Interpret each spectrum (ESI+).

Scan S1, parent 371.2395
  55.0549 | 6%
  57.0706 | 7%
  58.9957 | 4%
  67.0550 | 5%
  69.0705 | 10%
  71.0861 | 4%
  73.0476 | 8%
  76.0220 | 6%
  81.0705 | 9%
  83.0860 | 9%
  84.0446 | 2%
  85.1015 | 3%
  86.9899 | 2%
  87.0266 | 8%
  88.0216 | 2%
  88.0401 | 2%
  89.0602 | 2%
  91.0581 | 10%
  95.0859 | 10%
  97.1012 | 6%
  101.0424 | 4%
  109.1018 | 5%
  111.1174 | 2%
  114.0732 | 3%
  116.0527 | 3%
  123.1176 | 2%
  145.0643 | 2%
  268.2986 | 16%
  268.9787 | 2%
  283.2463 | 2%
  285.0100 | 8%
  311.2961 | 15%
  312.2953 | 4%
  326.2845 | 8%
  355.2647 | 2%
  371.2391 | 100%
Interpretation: Low-mass fragments fit 123.1176 C9H15+, 111.1174 C8H15+, 109.1018 C8H13+, 97.1012 C7H13+, 95.0859 C7H11+, 89.0602 C4H9O2+, 88.0401 C3H6NO2+, 85.1015 C6H13+, 84.0446 C4H6NO+, 83.0860 C6H11+, 81.0705 C6H9+, 71.0861 C5H11+, 69.0705 C5H9+, 67.0550 C5H7+, 57.0706 C4H9+, 55.0549 C4H7+.

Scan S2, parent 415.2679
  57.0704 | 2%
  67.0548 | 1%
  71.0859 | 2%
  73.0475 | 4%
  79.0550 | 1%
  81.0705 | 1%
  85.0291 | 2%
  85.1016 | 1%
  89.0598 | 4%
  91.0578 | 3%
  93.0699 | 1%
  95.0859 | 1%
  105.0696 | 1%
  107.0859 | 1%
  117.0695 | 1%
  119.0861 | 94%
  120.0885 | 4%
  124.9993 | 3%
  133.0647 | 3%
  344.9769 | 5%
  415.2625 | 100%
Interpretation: Low-mass fragments fit 119.0861 C9H11+. Ranked ion formulas (unconfirmed): C22H39O7+ (68% of fragment height).

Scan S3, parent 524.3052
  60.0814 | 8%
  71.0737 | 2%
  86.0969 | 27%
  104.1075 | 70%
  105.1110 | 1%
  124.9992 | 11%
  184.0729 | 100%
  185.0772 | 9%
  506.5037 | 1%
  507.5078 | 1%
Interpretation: Low-mass fragments fit 104.1075 C5H14NO+, 86.0969 C5H12N+, 60.0814 C3H10N+.

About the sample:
Species named by the depositors: Rattus norvegicus
Mass spectrometer: Thermo Q Exactive HF-X Orbitrap
Method: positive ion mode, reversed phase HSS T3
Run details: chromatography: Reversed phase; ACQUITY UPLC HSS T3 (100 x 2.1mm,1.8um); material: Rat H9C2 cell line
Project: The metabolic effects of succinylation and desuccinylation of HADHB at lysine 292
